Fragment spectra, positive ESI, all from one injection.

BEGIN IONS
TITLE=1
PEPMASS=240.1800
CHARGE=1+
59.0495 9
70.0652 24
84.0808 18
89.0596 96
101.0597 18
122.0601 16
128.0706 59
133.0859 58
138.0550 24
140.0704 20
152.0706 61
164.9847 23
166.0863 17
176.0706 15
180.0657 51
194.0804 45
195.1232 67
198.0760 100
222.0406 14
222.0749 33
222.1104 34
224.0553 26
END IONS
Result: Composition C10H26NO5+; not identified further. A better scan would help confirm this. Some main peaks are unassigned, so the spectrum may be mixed. Retention time: 2.4 min.

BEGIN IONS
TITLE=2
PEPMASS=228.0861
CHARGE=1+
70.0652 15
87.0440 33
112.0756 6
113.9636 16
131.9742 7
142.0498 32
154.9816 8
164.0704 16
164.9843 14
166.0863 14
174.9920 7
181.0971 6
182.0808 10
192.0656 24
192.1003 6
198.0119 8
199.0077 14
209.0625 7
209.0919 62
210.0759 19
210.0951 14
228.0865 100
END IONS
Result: Composition C10H14NO5+; not identified further. A better scan would help confirm this. Estimated probability 0.97. Retention time: 2.3 min.
Annotated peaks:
70.0652 C4H8N+
87.0440 C4H7O2+
112.0756 C6H10NO+
142.0498 C6H8NO3+ loss of C4H6O2
164.0704 C9H10NO2+ loss of CH2O2 + H2O
166.0863 C9H12NO2+ loss of CH2O3
182.0808 C9H12NO3+ loss of CH2O2
192.0656 C10H10NO3+ loss of 2 H2O
210.0759 C10H12NO4+ loss of H2O
228.0865 precursor

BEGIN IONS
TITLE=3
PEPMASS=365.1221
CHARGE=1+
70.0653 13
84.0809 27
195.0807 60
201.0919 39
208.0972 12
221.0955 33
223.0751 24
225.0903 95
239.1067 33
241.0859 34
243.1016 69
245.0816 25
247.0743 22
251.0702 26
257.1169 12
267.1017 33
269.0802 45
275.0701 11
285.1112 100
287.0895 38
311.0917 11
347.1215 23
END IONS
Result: Neutral losses: 3 H2O to 311.0917. Low-mass fragments fit 84.0809 C5H10N+, 70.0653 C4H8N+. Possible markers: 84.0809 (lysine or pipecolate immonium). Retention time: 2.3 min.

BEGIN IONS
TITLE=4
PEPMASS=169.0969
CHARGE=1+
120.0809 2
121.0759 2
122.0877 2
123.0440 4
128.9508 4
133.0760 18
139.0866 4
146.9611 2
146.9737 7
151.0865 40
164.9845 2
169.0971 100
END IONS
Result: Ion C8H13N2O2+, likely [M+H]+ of C8H12N2O2; structure open. Estimated probability 0.79. Retention time: 2.2 min.
Structure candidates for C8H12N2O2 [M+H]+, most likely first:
23% 2-[5-(2-hydroxyethyl)pyrazin-2-yl]ethanol, OCCc1cnc(CCO)cn1
19% 2-[3-(2-hydroxyethyl)pyrazin-2-yl]ethanol, OCCc1nccnc1CCO
58% none of these
Annotated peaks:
121.0759 C7H9N2+ loss of CH4O2
123.0440 C7H7O2+ loss of CH6N2
133.0760 C8H9N2+ loss of 2 H2O
139.0866 C7H11N2O+ loss of CH2O
151.0865 C8H11N2O+ loss of H2O
169.0971 precursor

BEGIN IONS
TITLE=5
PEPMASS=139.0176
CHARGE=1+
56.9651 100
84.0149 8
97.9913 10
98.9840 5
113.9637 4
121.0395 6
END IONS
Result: Probably not a sample metabolite as such: calcium adduct ion, CaC4H7N2O+. Estimated probability 0.92. Retention time: 2.4 min.

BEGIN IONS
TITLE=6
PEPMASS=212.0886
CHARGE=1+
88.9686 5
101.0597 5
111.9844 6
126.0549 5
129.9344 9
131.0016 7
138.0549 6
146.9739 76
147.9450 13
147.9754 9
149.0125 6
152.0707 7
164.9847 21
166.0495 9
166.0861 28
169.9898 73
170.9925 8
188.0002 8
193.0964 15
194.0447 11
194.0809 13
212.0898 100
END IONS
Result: Composition C8H15NNaO4+; not identified further. This ion alone may not settle the call. Some main peaks are unassigned, so the spectrum may be mixed. Retention time: 2.3 min.

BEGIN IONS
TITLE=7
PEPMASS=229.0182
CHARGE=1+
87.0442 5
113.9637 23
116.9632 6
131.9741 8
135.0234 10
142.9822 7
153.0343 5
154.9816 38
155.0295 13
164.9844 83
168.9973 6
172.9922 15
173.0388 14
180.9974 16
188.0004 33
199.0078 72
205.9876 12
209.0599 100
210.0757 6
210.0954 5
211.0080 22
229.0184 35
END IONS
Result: Probably not a sample metabolite as such: iron adduct ion, FeC5H17O4S+. A better scan would help confirm this. Estimated probability 0.87. Retention time: 2.3 min.

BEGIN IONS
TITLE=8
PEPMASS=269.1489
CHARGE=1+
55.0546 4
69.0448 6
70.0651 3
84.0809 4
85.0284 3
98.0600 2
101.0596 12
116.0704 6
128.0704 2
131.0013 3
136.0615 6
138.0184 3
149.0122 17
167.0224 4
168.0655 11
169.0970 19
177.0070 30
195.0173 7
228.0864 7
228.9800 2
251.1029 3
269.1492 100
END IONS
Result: Low-mass fragments fit 169.0970 C8H13N2O2+, 168.0655 C8H10NO3+, 136.0615 C5H6N5+, 128.0704 C6H10NO2+, 116.0704 C5H10NO2+, 101.0596 C5H9O2+, 98.0600 C5H8NO+, 85.0284 C4H5O2+, 84.0809 C5H10N+, 70.0651 C4H8N+, 69.0448 C3H5N2+, 55.0546 C4H7+. Possible markers: 136.0615 (protonated adenine). Retention time: 2.3 min.

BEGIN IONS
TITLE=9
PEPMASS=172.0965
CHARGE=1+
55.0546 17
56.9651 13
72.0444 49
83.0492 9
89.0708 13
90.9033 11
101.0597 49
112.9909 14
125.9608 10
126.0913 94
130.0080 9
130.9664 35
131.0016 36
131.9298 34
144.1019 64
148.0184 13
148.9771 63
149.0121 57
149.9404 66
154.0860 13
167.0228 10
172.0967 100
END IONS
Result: Composition C8H14NO3+; not identified further. A better scan would help confirm this. Retention time: 2.3 min.

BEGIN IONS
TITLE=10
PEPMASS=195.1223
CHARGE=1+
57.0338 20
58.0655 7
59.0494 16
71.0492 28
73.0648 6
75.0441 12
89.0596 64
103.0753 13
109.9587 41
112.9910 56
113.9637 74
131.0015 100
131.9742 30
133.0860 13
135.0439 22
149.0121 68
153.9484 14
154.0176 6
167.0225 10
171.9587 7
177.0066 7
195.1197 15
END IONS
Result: Best ion formula, uncertain: C8H19O5+. Some main peaks are unassigned, so the spectrum may be mixed. Retention time: 2.3 min.

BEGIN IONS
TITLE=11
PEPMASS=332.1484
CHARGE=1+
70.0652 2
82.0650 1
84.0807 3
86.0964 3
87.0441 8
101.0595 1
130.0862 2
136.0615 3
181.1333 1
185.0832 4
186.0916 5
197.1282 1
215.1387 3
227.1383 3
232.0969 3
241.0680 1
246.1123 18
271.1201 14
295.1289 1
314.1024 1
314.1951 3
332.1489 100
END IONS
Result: Best ion formula, uncertain: C18H22NO5+. A better scan would help confirm this. Estimated probability 0.78. Retention time: 2.4 min.
Annotated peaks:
70.0652 C4H8N+
82.0650 C5H8N+
84.0807 C5H10N+
86.0964 C5H12N+
87.0441 C4H7O2+
101.0595 C5H9O2+
130.0862 C6H12NO2+
185.0832 C12H11NO+•
186.0916 C12H12NO+
232.0969 C13H14NO3+
246.1123 C14H16NO3+ loss of C4H6O2
271.1201 C16H17NO3+•
332.1489 precursor

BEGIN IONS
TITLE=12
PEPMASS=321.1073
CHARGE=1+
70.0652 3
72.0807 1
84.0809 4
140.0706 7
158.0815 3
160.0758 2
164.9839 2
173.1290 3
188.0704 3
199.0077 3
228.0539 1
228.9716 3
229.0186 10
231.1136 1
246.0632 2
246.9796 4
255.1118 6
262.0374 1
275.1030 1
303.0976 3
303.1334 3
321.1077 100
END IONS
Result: Neutral losses: H2O to 303.0976, CH2O2 to 275.1030. Low-mass fragments fit 158.0815 C7H12NO3+, 140.0706 C7H10NO2+, 84.0809 C5H10N+, 72.0807 C4H10N+, 70.0652 C4H8N+. Possible markers: 84.0809 (lysine or pipecolate immonium), 70.0652 (proline immonium). Retention time: 2.3 min.

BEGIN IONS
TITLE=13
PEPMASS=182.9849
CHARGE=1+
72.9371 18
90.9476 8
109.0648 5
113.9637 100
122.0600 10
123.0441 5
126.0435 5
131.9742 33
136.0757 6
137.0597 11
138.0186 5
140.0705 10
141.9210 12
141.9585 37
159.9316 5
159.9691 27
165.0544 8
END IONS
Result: Likely inorganic or metal-containing ion. Estimated probability 0.80. Retention time: 2.3 min.

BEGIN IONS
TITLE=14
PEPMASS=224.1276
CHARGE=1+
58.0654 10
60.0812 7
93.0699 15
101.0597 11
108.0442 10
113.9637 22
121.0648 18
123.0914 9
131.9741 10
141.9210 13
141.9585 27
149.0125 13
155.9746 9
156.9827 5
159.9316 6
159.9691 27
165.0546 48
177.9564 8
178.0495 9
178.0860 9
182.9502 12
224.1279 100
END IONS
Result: Best ion formula, uncertain: C12H18NO3+. A better scan would help confirm this. Retention time: 2.4 min.

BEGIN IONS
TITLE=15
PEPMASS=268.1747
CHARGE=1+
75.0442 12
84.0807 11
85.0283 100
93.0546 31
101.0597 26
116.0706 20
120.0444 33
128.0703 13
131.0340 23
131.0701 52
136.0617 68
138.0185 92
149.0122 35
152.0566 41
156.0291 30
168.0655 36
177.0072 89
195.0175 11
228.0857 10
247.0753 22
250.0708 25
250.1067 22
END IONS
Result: Best ion formula, uncertain: C11H26NO6+. This spectrum alone may not be enough to confirm it. Retention time: 2.2 min.

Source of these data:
Organism or sample type: Equus quagga boehmi
MS platform: Q Exactive
Study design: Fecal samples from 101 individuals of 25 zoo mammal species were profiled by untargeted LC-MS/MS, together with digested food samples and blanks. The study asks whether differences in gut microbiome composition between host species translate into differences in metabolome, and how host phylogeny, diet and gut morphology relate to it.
Extract: 50% methanol
Material: feces
Method: LC-MS/MS, Q Exactive, DDA
Title: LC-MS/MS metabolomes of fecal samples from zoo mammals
